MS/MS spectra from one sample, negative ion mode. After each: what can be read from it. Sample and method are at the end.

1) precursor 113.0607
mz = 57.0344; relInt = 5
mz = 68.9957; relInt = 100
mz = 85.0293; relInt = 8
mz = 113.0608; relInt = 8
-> C6H9O2-; most likely C6H10O2 as [M-H]-. No structure assigned. Much of the strong signal is not assigned to this ion. The spectrum may be mixed. Observed at 1076 s. Collision energy 40.

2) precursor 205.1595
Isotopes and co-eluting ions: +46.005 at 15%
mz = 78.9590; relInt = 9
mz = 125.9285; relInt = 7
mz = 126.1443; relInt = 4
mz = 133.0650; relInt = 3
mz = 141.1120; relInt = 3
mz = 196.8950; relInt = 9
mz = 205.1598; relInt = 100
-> C14H21O-; most likely C14H22O as [M-H]-. No structure assigned. Observed at 1083 s. Collision energy 40.

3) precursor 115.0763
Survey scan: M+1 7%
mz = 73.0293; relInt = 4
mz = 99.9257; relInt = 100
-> C6H11O2-; most likely C6H12O2 as [M-H]-. No structure assigned. Much of the strong signal is not assigned to this ion. Observed at 1084 s. Collision energy 40.

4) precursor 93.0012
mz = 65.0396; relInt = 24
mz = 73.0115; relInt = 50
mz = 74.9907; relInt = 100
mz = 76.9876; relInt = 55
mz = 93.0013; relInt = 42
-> Ion formula probably C2H5O2S-. This ion alone may not settle the call. The spectrum may be mixed. Observed at 1082 s. Collision energy 40.

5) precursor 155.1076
mz = 78.9590; relInt = 21
mz = 84.0218; relInt = 22
mz = 86.8763; relInt = 11
mz = 99.0815; relInt = 11; ann = C6H11O- loss of C3H4O
mz = 113.0601; relInt = 14; ann = C6H9O2- loss of C3H6
mz = 137.0607; relInt = 14
mz = 137.0965; relInt = 17; ann = C9H13O- loss of H2O
mz = 155.1076; relInt = 100; ann = precursor
-> Tentatively 4-Hydroxynonenal, CCCCCC(O)C=CC=O or a related isomer (C9H16O2, [M-H]-). Confidence 0.57. Observed at 1074 s. Collision energy 40.
Possible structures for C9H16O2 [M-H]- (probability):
4-Hydroxynonenal, CCCCCC(O)C=CC=O (30%)
not listed (70%)

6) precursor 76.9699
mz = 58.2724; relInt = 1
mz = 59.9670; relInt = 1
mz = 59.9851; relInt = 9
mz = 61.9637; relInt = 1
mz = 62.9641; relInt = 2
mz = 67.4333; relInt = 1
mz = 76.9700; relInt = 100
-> Reads as inorganic or metal-containing ion. Confidence 0.80. Observed at 1080 s. Collision energy 40.

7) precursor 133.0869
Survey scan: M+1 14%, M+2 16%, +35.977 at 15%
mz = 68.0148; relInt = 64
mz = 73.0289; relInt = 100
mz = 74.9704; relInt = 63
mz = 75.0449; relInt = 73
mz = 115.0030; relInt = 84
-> C6H13O3-; most likely C6H14O3 as [M-H]-. No structure assigned. Observed at 1073 s. Collision energy 40.

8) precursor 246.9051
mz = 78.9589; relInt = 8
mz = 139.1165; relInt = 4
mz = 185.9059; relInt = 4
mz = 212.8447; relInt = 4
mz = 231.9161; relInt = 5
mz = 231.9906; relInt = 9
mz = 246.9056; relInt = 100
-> Reads as inorganic or metal-containing ion. Confidence 0.65. Observed at 1083 s. Collision energy 40.

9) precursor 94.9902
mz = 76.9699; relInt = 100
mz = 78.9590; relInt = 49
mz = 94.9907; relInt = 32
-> Ion formula probably CH4O3P-. The spectrum may be mixed. Observed at 1081 s. Collision energy 40.

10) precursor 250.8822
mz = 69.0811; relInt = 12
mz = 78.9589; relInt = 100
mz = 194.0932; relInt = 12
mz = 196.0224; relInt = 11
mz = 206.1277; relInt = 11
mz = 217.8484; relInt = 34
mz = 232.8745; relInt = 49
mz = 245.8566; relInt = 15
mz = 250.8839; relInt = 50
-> Reads as inorganic or metal-containing ion. Confidence 0.80. Observed at 1073 s. Collision energy 40.

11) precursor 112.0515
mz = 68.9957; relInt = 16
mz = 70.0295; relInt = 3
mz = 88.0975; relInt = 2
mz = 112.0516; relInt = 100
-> C4H6N3O-; most likely C4H7N3O as [M-H]-. No structure assigned. Observed at 1081 s. Collision energy 40.

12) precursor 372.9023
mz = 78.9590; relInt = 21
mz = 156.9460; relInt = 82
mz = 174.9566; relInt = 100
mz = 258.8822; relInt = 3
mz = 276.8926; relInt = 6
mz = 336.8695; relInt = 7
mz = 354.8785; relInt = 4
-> Reads as inorganic or metal-containing ion. Confidence 0.80. Observed at 1081 s. Collision energy 40.

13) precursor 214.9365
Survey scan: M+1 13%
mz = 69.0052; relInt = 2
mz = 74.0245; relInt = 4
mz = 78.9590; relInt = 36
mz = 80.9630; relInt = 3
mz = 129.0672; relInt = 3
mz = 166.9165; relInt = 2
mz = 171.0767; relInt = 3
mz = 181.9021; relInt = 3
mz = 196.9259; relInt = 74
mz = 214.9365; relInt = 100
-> Reads as inorganic or metal-containing ion. Confidence 0.80. Observed at 1084 s. Collision energy 40.

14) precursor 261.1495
mz = 70.0793; relInt = 10
mz = 93.0343; relInt = 75; ann = C6H5O- loss of C10H16O2
mz = 135.0701; relInt = 11
mz = 137.0241; relInt = 68; ann = C7H5O3- loss of C9H16
mz = 261.1505; relInt = 100; ann = precursor
-> Tentatively Homosalate, CC1CC(OC(=O)c2ccccc2O)CC(C)(C)C1 (C16H22O3, [M-H]-). Class: Benzene and substituted derivatives. Confidence 0.65. Observed at 1074 s. Collision energy 40.
Possible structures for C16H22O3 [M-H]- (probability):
Homosalate, CC1CC(OC(=O)c2ccccc2O)CC(C)(C)C1 (65%)
2-(3,3,5-trimethylcyclohexyl)oxybenzoic acid, CC1CC(Oc2ccccc2C(=O)O)CC(C)(C)C1 (7%)
not listed (28%)

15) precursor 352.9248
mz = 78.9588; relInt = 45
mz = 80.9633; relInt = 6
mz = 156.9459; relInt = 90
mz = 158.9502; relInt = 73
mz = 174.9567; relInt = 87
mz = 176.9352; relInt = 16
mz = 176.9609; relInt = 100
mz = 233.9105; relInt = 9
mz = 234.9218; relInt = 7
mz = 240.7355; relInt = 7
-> Reads as inorganic or metal-containing ion. Confidence 0.80. Observed at 1078 s. Collision energy 40.

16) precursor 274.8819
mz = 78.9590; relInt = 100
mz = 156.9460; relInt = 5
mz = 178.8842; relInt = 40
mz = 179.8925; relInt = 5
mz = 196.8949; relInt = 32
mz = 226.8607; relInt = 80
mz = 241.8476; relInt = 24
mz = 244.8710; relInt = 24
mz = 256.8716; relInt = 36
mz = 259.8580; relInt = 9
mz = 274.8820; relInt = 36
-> Reads as inorganic or metal-containing ion. Confidence 0.80. Observed at 1075 s. Collision energy 40.

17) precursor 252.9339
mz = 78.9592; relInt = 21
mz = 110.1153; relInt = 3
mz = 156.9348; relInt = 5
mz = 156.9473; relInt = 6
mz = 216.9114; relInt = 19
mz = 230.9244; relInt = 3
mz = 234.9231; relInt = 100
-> Reads as inorganic or metal-containing ion. Confidence 0.80. Observed at 1074 s. Collision energy 40.

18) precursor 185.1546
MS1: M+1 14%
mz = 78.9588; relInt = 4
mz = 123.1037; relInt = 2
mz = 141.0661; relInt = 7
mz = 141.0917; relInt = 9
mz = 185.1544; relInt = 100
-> C11H21O2-; most likely C11H22O2 as [M-H]-. No structure assigned. Observed at 1080 s. Collision energy 40.

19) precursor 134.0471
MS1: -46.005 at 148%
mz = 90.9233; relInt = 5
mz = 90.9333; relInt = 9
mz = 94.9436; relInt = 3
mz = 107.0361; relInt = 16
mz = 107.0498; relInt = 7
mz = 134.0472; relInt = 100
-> Ion formula C5H4N5-; adduct and structure open. Observed at 1073 s. Collision energy 40.

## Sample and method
Instrument: Thermo Q Exactive HF-X Orbitrap
Preparation in this study: Tissue (10 mg) extracted in 80% methanol with heavy-labelled internal standards; HILIC ZIC-pHILIC pH 9; Q Exactive HF-X, positive/negative polarity switching, full MS; pooled QC injected regularly.
Run type: pooled QC
Method: data-dependent MS/MS, negative mode
This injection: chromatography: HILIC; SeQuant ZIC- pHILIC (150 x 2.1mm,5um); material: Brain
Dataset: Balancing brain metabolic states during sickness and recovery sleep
